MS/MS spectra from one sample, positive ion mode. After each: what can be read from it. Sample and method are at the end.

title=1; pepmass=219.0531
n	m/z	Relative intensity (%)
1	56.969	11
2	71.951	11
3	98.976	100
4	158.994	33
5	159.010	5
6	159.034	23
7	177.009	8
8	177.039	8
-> Likely metal adduct ion. Observed at 2.2 min.

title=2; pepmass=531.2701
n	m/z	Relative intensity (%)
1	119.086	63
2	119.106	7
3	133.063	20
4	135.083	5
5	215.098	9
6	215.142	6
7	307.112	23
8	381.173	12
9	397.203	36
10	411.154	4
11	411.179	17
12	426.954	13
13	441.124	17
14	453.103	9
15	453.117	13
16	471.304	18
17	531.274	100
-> By mass alone: 119.106 C6H15O2+, 119.086 C9H11+. Observed at 2.6 min.

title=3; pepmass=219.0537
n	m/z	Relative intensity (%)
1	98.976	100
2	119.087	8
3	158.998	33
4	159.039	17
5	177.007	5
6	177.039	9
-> Likely metal adduct ion. Observed at 2.9 min.

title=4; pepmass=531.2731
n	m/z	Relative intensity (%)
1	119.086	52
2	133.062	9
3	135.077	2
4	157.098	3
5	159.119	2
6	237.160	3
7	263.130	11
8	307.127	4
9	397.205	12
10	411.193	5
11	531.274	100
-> Ion formula probably C33H39O6+. Another ion of the same compound would help confirm this. Observed at 2.9 min.
Annotated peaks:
- 119.086 = C9H11+
- 411.193 = C28H27O3+
- 531.274 = C33H39O6+ (precursor)

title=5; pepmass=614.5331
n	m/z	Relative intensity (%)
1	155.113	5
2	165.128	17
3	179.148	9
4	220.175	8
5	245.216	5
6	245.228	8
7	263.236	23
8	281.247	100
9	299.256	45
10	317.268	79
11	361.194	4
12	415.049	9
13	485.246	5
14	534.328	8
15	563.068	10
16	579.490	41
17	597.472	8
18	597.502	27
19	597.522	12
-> Ranked ion formulas (unconfirmed): C36H72NO6+ 0.63. Top candidate: [M+NH4]+ of C36H68O6. Under C36H72NO6+: main product ions: 317.268 C18H37O4+, 299.256 C18H35O3+, 281.247 C18H33O2+, 263.236 C18H31O+, 165.128 C11H17O+. Observed at 2.9 min.

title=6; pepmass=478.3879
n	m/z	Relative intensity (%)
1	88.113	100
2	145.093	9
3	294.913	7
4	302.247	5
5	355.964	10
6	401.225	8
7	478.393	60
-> Ranked ion formulas (unconfirmed): C29H52NO4+ 0.54. Under C29H52NO4+: peaks explained: 302.247 C20H32NO+, 88.113 C5H14N+. Observed at 3.0 min.

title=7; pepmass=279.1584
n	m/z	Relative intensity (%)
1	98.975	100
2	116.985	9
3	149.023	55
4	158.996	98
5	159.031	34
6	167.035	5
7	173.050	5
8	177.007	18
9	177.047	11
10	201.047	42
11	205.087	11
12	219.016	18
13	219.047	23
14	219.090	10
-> Likely calcium adduct ion: CaC10H27N2O4+. Observed at 3.3 min.

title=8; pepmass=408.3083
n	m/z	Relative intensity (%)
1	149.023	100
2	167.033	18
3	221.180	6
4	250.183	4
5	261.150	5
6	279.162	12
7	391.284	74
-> C24H42NO4+; most likely C24H38O4 as [M+NH4]+. No structure assigned. Observed at 3.4 min.
Annotated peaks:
- 149.023 = C8H5O3+
- 167.033 = C8H7O4+
- 391.284 = C24H39O4+
Candidates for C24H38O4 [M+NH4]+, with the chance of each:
- Bis(2-ethylhexyl) terephthalate, CCCCC(CC)COC(=O)c1ccc(C(=O)OCC(CC)CCCC)cc1, p=30%
- bis(2-ethylhexyl) benzene-1,3-dicarboxylate, CCCCC(CC)COC(=O)c1cccc(C(=O)OCC(CC)CCCC)c1, p=9%
- dioctyl benzene-1,4-dicarboxylate, CCCCCCCCOC(=O)c1ccc(C(=O)OCCCCCCCC)cc1, p=6%
- bis(6-methylheptyl) benzene-1,3-dicarboxylate, CC(C)CCCCCOC(=O)c1cccc(C(=O)OCCCCCC(C)C)c1, p=4%
- dioctyl benzene-1,3-dicarboxylate, CCCCCCCCOC(=O)c1cccc(C(=O)OCCCCCCCC)c1, p=4%
- something else, p=47%

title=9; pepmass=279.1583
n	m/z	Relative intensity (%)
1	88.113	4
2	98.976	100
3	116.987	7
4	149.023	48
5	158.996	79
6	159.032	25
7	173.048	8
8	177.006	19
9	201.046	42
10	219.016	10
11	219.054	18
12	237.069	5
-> Likely calcium adduct ion: CaC10H27N2O4+. Observed at 3.5 min.

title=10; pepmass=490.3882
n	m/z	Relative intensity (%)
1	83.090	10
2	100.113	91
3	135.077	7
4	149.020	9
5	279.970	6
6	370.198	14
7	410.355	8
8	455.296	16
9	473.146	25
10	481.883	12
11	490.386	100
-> C30H52NO4+; most likely C30H51NO4 as [M+H]+. No structure assigned. A better scan would help confirm this. Observed at 3.5 min.
Annotated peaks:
- 100.113 = C6H14N+
- 490.386 = C30H52NO4+ (precursor)

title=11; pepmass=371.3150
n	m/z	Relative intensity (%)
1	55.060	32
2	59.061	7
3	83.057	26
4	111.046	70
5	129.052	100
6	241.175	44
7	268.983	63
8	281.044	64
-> Ion formula probably C22H43O4+. Observed at 3.6 min.

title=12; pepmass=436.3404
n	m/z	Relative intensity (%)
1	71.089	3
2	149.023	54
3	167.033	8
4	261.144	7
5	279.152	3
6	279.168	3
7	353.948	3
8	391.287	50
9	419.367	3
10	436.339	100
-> Ion formula probably C26H46NO4+. A better scan would help confirm this. Observed at 3.8 min.
Annotated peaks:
- 149.023 = C8H5O3+
- 167.033 = C8H7O4+
- 436.339 = C26H46NO4+ (precursor)

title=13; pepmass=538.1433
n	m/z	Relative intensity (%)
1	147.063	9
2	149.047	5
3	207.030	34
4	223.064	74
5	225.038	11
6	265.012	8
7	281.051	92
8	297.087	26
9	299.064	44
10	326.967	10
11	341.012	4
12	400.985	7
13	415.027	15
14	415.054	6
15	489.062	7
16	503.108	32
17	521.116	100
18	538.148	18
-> Precursor loses NH3 to 521.116, H2O + NH3 to 503.108. Observed at 4.7 min.

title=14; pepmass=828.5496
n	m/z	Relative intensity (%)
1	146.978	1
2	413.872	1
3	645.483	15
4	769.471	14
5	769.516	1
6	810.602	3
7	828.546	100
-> The ion is C46H80NNaO8P+. A better scan would help confirm this. Observed at 5.9 min.

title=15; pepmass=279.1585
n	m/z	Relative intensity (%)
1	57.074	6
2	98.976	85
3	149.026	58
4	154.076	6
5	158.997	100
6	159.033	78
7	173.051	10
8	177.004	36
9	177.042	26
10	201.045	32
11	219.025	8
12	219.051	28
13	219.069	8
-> Likely calcium adduct ion: CaC10H27N2O4+. Observed at 8.5 min.

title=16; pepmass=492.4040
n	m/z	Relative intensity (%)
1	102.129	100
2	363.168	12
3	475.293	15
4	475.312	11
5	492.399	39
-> By mass alone: 102.129 C6H16N+. Ranked ion formulas (unconfirmed): C30H54NO4+ 0.33. Observed at 8.8 min.

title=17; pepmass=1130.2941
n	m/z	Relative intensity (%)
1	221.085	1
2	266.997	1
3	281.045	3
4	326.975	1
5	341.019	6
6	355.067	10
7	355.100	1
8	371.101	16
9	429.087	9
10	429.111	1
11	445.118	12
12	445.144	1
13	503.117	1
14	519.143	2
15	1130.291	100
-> Likely siloxane background ion. Observed at 8.8 min.

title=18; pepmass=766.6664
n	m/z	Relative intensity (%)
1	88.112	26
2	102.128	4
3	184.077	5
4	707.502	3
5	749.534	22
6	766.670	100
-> By mass alone: 102.128 C6H16N+, 88.112 C5H14N+. Observed at 8.9 min.

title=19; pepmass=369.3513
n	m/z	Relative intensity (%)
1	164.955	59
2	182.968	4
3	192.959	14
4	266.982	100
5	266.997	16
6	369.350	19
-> The ion is C27H45+. A better scan would help confirm this. Some main peaks are unassigned, so the spectrum may be mixed. Observed at 9.1 min.

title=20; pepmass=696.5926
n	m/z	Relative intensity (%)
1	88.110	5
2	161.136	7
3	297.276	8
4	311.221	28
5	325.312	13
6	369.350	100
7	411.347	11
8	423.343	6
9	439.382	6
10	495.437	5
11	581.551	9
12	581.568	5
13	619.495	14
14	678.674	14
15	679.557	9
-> Ion formula probably C45H78NO4+. Observed at 9.1 min.
Annotated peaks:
- 311.221 = C18H31O4+
- 369.350 = C27H45+
- 411.347 = C25H47O4+
- 581.551 = C37H73O4+
- 581.568 = C41H73O+

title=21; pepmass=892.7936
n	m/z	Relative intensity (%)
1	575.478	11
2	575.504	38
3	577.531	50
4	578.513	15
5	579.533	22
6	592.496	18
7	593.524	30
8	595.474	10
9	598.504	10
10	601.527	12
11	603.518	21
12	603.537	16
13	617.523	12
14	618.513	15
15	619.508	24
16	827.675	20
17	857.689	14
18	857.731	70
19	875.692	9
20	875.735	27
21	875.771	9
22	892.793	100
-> The ion is C55H106NO7+. A better scan would help confirm this. Observed at 9.5 min.

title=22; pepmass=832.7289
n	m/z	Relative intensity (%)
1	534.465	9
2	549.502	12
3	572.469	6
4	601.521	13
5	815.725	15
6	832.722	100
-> The ion is C52H96NO6+. Class: Glycerolipids. The selected precursor is its M+2 isotope peak. Observed at 9.9 min.

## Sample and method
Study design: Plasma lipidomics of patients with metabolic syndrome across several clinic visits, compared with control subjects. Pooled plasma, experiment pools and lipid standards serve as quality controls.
Run details: run type: pooled QC
Data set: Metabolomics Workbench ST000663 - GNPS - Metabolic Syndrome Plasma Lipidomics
Keywords: Metabolomics Workbench, ST000663, MS analysis
